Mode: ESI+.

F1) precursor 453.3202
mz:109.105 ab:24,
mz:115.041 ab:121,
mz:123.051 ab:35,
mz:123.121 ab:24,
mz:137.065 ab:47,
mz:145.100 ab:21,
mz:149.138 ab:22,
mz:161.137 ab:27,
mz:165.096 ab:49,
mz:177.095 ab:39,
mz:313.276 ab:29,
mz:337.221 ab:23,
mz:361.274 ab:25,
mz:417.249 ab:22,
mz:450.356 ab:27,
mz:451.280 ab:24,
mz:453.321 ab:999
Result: Ion formula C24H46NaO6+; adduct and structure open. This scan alone may not settle the call. Observed at 6.9 min.

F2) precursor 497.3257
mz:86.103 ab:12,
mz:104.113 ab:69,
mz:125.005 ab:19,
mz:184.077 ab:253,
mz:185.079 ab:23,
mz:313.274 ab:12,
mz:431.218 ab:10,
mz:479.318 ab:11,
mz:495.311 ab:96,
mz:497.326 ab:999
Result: Best ion formula, uncertain: C29H46NaO5+. This scan alone may not settle the call. Observed at 6.9 min.

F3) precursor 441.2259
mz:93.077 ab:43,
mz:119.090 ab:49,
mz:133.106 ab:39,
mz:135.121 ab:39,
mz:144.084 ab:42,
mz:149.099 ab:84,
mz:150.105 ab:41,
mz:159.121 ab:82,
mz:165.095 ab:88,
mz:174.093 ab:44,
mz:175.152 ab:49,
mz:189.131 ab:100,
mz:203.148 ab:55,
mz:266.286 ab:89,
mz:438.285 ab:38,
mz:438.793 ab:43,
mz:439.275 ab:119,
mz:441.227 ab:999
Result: Ion formula C24H34NaO6+; adduct and structure open. This scan alone may not settle the call. Observed at 7.0 min.

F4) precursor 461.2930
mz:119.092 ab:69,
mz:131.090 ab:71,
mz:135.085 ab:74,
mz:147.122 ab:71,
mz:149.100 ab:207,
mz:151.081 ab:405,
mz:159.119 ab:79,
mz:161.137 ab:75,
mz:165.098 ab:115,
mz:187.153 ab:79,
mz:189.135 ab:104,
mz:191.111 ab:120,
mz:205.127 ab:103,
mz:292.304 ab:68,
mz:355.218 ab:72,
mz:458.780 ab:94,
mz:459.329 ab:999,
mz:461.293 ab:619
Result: Small ions: 159.119 C12H15+. Observed at 7.0 min.

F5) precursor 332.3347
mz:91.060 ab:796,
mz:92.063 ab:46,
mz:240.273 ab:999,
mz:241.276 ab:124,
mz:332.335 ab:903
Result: Ion formula C23H42N+; adduct and structure open. This scan alone may not settle the call. Much of the strong signal is not assigned to this ion. Observed at 7.0 min.

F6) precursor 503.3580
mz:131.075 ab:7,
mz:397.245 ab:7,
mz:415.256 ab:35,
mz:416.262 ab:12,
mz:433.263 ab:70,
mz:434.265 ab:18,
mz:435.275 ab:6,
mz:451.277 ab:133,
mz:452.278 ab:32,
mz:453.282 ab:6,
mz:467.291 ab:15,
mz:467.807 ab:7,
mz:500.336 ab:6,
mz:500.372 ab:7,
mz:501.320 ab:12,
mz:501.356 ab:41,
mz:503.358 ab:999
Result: Best ion formula, uncertain: C25H52NaO8+. Another ion of the same compound would help confirm this. Observed at 7.1 min.

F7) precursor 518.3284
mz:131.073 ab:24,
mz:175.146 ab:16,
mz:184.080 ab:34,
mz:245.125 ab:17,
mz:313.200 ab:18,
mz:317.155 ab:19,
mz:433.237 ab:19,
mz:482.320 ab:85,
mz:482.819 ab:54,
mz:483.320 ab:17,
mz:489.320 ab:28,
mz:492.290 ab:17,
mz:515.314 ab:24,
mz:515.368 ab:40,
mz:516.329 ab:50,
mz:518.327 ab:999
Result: Best ion formula, uncertain: C26H49NO7P+. This scan alone may not settle the call. Observed at 7.1 min.

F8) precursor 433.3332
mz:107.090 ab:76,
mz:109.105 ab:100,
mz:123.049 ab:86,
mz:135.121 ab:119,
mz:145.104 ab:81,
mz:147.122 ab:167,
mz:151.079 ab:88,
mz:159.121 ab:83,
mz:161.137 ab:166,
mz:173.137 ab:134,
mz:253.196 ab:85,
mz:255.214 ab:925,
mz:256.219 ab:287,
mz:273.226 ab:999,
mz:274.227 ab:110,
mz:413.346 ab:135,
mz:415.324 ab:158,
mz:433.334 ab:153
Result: Best ion formula, uncertain: C27H45O4+. This scan alone may not settle the call. Much of the strong signal is not assigned to this ion. Observed at 7.2 min.

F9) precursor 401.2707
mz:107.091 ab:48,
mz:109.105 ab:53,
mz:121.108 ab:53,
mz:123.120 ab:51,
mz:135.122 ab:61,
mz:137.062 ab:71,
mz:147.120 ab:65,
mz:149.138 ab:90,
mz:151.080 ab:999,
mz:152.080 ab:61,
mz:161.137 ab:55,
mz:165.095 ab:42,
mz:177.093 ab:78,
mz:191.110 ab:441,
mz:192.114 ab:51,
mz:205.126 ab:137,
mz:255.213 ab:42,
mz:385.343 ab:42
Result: Best ion formula, uncertain: C25H37O4+. Much of the strong signal is not assigned to this ion. Observed at 7.2 min.

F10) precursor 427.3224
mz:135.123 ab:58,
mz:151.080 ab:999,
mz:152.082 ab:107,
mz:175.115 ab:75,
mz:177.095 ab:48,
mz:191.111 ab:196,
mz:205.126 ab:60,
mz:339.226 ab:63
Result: Best ion formula, uncertain: C28H43O3+. Much of the strong signal is not assigned to this ion. Observed at 7.2 min.

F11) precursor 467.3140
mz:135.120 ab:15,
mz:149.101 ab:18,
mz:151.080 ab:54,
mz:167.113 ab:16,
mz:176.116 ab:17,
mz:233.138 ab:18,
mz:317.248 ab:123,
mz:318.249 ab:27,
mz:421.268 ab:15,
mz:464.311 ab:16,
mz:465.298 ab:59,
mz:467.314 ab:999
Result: Best ion formula, uncertain: C28H44NaO4+. This scan alone may not settle the call. Observed at 7.3 min.

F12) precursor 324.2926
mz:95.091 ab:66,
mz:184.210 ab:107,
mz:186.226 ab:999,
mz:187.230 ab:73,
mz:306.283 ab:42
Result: Ion formula C20H38NO2+; adduct and structure open. Much of the strong signal is not assigned to this ion. Observed at 7.3 min.

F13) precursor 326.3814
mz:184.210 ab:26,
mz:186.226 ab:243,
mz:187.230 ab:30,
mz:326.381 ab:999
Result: Best ion formula, uncertain: C22H48N+. This scan alone may not settle the call. Observed at 7.4 min.

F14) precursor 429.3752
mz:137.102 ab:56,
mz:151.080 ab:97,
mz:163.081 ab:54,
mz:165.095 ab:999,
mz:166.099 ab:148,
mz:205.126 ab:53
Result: Ion formula C29H49O2+; adduct and structure open. This scan alone may not settle the call. Much of the strong signal is not assigned to this ion. Observed at 7.5 min.

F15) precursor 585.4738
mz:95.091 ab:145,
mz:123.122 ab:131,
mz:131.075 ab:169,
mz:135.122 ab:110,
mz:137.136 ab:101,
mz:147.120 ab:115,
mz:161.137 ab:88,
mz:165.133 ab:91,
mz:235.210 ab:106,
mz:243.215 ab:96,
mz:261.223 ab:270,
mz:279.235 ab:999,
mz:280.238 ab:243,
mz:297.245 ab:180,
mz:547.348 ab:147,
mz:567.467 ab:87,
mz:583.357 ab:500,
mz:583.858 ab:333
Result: Best ion formula, uncertain: C34H65O7+. This scan alone may not settle the call. Observed at 7.5 min.

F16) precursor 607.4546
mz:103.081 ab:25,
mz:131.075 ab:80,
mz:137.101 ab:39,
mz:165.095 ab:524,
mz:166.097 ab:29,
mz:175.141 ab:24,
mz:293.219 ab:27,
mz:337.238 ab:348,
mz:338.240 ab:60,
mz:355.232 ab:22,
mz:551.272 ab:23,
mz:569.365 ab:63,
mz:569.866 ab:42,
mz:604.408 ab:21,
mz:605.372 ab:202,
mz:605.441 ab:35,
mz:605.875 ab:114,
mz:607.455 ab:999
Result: Best ion formula, uncertain: C34H64NaO7+. This scan alone may not settle the call. Observed at 7.5 min.

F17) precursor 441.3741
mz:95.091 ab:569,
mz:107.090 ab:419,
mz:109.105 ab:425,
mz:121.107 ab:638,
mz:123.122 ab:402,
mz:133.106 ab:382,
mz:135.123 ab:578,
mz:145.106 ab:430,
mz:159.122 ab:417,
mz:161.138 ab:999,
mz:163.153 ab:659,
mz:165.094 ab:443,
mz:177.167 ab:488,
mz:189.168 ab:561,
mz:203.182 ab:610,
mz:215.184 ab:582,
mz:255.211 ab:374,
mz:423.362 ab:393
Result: Ion formula C30H49O2+; adduct and structure open. This scan alone may not settle the call. Much of the strong signal is not assigned to this ion. Observed at 7.6 min.

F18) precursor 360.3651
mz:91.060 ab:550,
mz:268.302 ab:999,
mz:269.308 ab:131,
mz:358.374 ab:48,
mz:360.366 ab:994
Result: [M]+ of C25H46N; probably Cetalkonium, CCCCCCCCCCCCCCCC[N+](C)(C)Cc1ccccc1 or a near isomer. Observed at 7.6 min.
Peak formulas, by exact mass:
- 360.366 = C25H46N+ precursor
- 268.302 = C18H38N+ loss of C7H8
Possible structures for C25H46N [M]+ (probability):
- Cetalkonium, CCCCCCCCCCCCCCCC[N+](C)(C)Cc1ccccc1 (0.78)
- not listed (0.22)

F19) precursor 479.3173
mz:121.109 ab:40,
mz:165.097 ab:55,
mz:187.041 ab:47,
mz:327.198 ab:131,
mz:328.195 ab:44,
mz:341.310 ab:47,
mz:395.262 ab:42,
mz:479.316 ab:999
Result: Best ion formula, uncertain: C29H44NaO4+. This scan alone may not settle the call. Observed at 7.6 min.
Peak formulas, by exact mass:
- 479.316 = C29H44NaO4+ precursor
- 395.262 = C26H35O3+ loss of C3H9NaO
- 341.310 = C21H41O3+
- 327.198 = C21H27O3+
- 187.041 = C11H7O3+
Possible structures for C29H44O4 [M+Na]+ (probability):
- Callystatin A, CCC(C=CC1CC=CC(=O)O1)=CC(C)CC=CC(C)=CC(C)C(=O)C(C)C(O)C(C)CC (0.26)
- COc1cc(C)c(OC)c(CC=C(C)CCC=C(C)CCCC(C)C(=O)CC2OC2(C)C)c1 (0.04)
- not listed (0.70)

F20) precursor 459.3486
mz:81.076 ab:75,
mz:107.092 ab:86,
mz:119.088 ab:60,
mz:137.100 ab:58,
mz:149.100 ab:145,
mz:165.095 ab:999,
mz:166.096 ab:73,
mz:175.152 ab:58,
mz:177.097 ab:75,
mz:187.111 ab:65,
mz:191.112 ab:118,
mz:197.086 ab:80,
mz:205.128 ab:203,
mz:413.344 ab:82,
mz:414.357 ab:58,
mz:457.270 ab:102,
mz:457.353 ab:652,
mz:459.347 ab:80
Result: Ion formula C29H47O4+; adduct and structure open. This scan alone may not settle the call. Much of the strong signal is not assigned to this ion. Observed at 8.1 min.

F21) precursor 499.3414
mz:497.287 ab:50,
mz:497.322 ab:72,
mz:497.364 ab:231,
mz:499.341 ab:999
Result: Best ion formula, uncertain: C29H48NaO5+. This scan alone may not settle the call. Observed at 8.1 min.

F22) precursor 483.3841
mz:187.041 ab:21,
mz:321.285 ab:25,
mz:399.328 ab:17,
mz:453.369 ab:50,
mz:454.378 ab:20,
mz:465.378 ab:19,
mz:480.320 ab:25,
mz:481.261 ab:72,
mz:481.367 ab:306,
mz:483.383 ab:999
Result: Best ion formula, uncertain: C30H52NaO3+. This scan alone may not settle the call. Observed at 8.2 min.

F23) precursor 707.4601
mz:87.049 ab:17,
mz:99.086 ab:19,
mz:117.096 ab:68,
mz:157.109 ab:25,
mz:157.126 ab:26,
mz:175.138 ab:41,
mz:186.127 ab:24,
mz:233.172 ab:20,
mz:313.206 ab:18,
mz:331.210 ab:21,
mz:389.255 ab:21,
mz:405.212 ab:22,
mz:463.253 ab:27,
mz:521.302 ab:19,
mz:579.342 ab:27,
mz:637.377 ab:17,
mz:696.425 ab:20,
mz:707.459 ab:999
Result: Best ion formula, uncertain: C34H68NaO13+. This scan alone may not settle the call. Observed at 8.2 min.

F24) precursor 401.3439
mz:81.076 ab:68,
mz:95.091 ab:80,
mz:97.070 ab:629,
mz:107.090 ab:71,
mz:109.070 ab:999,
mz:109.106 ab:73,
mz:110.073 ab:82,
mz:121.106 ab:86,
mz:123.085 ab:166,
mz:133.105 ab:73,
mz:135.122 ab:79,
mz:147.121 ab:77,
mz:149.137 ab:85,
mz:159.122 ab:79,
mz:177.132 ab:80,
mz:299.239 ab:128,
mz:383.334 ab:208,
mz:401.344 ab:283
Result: Likely formula C27H44O2 ([M+H]+, ion C27H45O2+). Much of the strong signal is not assigned to this ion. Observed at 8.2 min.

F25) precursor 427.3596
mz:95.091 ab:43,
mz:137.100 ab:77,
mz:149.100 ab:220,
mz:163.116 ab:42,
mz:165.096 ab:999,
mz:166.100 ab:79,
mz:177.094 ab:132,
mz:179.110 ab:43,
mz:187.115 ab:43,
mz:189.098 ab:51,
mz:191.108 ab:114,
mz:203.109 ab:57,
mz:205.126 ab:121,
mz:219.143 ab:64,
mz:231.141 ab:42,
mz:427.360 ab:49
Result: Ion formula C29H47O2+; adduct and structure open. This scan alone may not settle the call. Much of the strong signal is not assigned to this ion. Observed at 8.3 min.

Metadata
Organism or sample type: Mus musculus
Instrument: impact
This injection: extract: 50% methanol; time: day 64 post-infection; infection phase: post; latitude and longitude as deposited: 32.84 N, 117.26 W; material: feces; method: LC-MS C18 positive ESI, maXis Impact; treatment: uninfected control; health: healthy
